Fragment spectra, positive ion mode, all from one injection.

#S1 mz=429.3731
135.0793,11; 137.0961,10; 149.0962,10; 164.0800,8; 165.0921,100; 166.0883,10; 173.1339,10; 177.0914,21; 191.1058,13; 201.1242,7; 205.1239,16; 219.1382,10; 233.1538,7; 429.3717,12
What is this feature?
Ion formula C29H49O2+; adduct and structure open. This scan alone may not settle the call. tR 578 s.

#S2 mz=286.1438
115.0534,22 (C9H7+); 135.0446,38 (C8H7O2+); 136.0447,4; 143.0480,22; 171.0444,22 (C11H7O2+); 173.0573,9; 201.0545,100 (C12H9O3+); 202.0565,11; 203.0594,4; 210.8907,5; 228.8909,6; 230.8867,4; 233.8996,5; 286.1438,13 (precursor)
What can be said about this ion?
Ion formula C17H20NO3+; adduct and structure open. This scan alone may not settle the call. tR 613 s.

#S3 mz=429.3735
137.0952,6 (C9H13O+); 149.0970,11 (C10H13O+); 163.1112,8 (C11H15O+); 164.0828,19 (C10H12O2+•); 165.0910,100 (C10H13O2+); 166.0956,13; 176.0807,4; 177.0904,14 (C11H13O2+); 191.1062,12 (C12H15O2+); 201.1255,5; 205.1196,14; 219.1357,7; 233.1554,5; 429.3716,9 (precursor)
What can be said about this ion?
Ion formula C29H49O2+; adduct and structure open. Class: Prenol lipids. This scan alone may not settle the call. tR 618 s.
Chance of each structure for C29H48O2 [M+H]+: 0.23 Cc1c(C)c2c(c(C)c1O)CCC(C)(C=CCC(C)CCCC(C)CCCC(C)C)O2 | 0.77 other

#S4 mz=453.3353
187.0373,100 (C9H8NaO3+); 188.0420,14; 193.0833,4 (C9H14NaO3+); 205.0486,6; 453.3366,21 (precursor)
What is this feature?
Ion formula probably C28H46NaO3+. tR 636 s.
Chance of each structure for C28H46O3 [M+Na]+: 0.11 Cc1c(O)cc2c(c1C=O)OC(C)(CCCC(C)CCCC(C)CCCC(C)C)CC2 | 0.10 Cc1cc(O)c(C=O)c2c1OC(C)(CCCC(C)CCCC(C)CCCC(C)C)CC2 | 0.06 CC(=O)c1c(O)ccc2c1OC(C)(CCCC(C)CCCC(C)CCCC(C)C)CC2 | 0.04 CC(=O)c1cc2c(cc1O)OC(C)(CCCC(C)CCCC(C)CCCC(C)C)CC2 | 0.69 other

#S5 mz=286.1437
115.0540,23 (C9H7+); 115.9649,6; 116.9721,7; 135.0447,48 (C8H7O2+); 143.0493,18 (C10H7O+); 159.0452,6; 171.0444,18 (C11H7O2+); 173.0582,8; 201.0546,100 (C12H9O3+); 202.0563,10; 210.8820,8; 228.8949,10; 238.8778,8; 286.1446,13 (precursor)
What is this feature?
Ion formula C17H20NO3+; adduct and structure open. This scan alone may not settle the call. tR 647 s.

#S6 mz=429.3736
137.0982,5; 149.0978,10; 163.1098,12; 164.0811,10; 165.0915,100 (C10H13O2+); 166.0952,12; 177.0914,13 (C11H13O2+); 178.0977,4; 191.1061,17 (C12H15O2+); 201.1280,4 (C14H17O+); 205.1216,12 (C13H17O2+); 219.1376,9 (C14H19O2+); 233.1530,5 (C15H21O2+); 429.3745,18 (precursor)
What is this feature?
C29H49O2+; most likely C29H48O2 as [M+H]+. No structure assigned. tR 652 s.
Chance of each structure for C29H48O2 [M+H]+: 0.30 C=C(C)CCCC(C)CCCC(C)CCCC1(C)CCc2c(C)c(O)c(C)c(C)c2O1 | 0.03 C=C(C)C(CCC(C)CCCC(C)C)CCC1(C)CCc2c(C)c(O)c(C)c(C)c2O1 | 0.67 other

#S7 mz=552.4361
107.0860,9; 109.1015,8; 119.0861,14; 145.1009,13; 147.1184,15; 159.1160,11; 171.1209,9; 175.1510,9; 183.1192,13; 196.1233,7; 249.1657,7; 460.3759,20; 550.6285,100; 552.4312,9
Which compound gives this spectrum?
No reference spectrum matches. No formula scored well. Low-mass fragments fit 145.1009 C11H13+, 119.0861 C9H11+, 109.1015 C8H13+, 107.0860 C8H11+. tR 673 s.

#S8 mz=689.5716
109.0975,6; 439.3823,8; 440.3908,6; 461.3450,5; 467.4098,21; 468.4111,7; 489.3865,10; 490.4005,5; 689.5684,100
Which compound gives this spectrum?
Ion formula C41H78NaO6+; adduct and structure open. This scan alone may not settle the call. tR 700 s.

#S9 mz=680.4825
439.2047,16 (C26H32O4P+); 439.3808,7; 467.4063,13; 495.2665,83 (C30H40O4P+); 496.2696,24; 551.3299,100 (C34H48O4P+); 552.3326,49; 553.3342,7; 607.3913,100 (C38H56O4P+); 608.3952,32; 609.4137,10; 663.4570,78; 664.4556,32; 665.4600,10
Annotation?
[M+NH4]+ of C42H63O4P, probably Tris(2,4-di-tert-butylphenyl)phosphate, CC(C)(C)c1ccc(OP(=O)(Oc2ccc(C(C)(C)C)cc2C(C)(C)C)Oc2ccc(C(C)(C)C)cc2C(C)(C)C)c(C(C)(C)C)c1. tR 707 s.
Chance of each structure for C42H63O4P [M+NH4]+: 0.80 Tris(2,4-di-tert-butylphenyl)phosphate, CC(C)(C)c1ccc(OP(=O)(Oc2ccc(C(C)(C)C)cc2C(C)(C)C)Oc2ccc(C(C)(C)C)cc2C(C)(C)C)c(C(C)(C)C)c1 | 0.20 other

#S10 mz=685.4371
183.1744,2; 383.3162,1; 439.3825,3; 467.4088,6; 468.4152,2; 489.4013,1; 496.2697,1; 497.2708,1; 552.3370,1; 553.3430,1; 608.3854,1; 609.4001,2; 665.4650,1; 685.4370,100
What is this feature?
Ion formula probably C42H63NaO4P+. This ion alone may not settle the call. tR 708 s.

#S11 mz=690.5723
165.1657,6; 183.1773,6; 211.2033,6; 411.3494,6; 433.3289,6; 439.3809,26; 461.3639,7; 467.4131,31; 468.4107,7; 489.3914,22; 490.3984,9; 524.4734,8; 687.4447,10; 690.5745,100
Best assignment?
Ion formula C41H78NaO6+; adduct and structure open. What was isolated is the M+1 isotope of that ion. tR 710 s.

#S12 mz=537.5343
281.2949,14 (C18H37N2+); 282.2800,100 (C18H36NO+); 283.2852,11; 299.3048,18 (C18H39N2O+); 300.3088,5; 537.5333,5 (precursor)
Which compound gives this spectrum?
Tentatively N-[2-(hexadecanoylamino)ethyl]hexadecanamide, CCCCCCCCCCCCCCCC(=O)NCCNC(=O)CCCCCCCCCCCCCCC or a related isomer (C34H68N2O2, [M+H]+). tR 716 s.
Chance of each structure for C34H68N2O2 [M+H]+: 0.68 N-[2-(hexadecanoylamino)ethyl]hexadecanamide, CCCCCCCCCCCCCCCC(=O)NCCNC(=O)CCCCCCCCCCCCCCC | 0.32 other

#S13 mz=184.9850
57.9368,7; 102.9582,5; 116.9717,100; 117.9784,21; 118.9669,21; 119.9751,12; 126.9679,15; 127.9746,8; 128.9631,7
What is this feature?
Reads as inorganic or metal-containing ion. tR 742 s.

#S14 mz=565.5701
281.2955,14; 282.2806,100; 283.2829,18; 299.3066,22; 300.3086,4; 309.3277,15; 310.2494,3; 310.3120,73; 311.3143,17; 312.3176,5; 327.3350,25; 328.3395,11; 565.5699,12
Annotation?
Ion formula C36H73N2O2+; adduct and structure open. This scan alone may not settle the call. tR 786 s.

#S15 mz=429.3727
137.0955,7 (C9H13O+); 149.0940,8; 163.1123,15 (C11H15O+); 164.0815,7; 165.0913,100 (C10H13O2+); 166.0962,12; 173.0971,6; 177.0918,23 (C11H13O2+); 191.1069,16 (C12H15O2+); 205.1223,14 (C13H17O2+); 206.1247,6; 219.1362,6; 233.1568,7; 429.3730,11 (precursor)
Which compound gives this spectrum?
C29H49O2+; most likely C29H48O2 as [M+H]+. No structure assigned. tR 793 s.
Chance of each structure for C29H48O2 [M+H]+: 0.30 C=C(C)CCCC(C)CCCC(C)CCCC1(C)CCc2c(C)c(O)c(C)c(C)c2O1 | 0.03 C=C(C)C(CCC(C)CCCC(C)C)CCC1(C)CCc2c(C)c(O)c(C)c(C)c2O1 | 0.67 other

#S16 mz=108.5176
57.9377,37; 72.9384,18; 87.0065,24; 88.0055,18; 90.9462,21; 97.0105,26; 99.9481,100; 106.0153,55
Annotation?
Reads as inorganic or metal-containing ion. This scan alone may not settle the call. tR 795 s.

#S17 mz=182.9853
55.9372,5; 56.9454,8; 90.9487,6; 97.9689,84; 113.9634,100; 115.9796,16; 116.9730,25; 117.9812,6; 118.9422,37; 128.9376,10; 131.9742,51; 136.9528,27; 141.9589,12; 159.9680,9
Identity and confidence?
Reads as inorganic or metal-containing ion. tR 802 s.

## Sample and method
Source given for the study: food metagenome
MS platform: maXis
Preparation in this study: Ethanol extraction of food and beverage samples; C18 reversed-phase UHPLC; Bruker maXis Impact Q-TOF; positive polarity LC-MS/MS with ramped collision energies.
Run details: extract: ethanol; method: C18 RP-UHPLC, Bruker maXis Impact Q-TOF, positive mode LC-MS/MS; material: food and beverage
Dataset: Global Foodomics dataset 3500
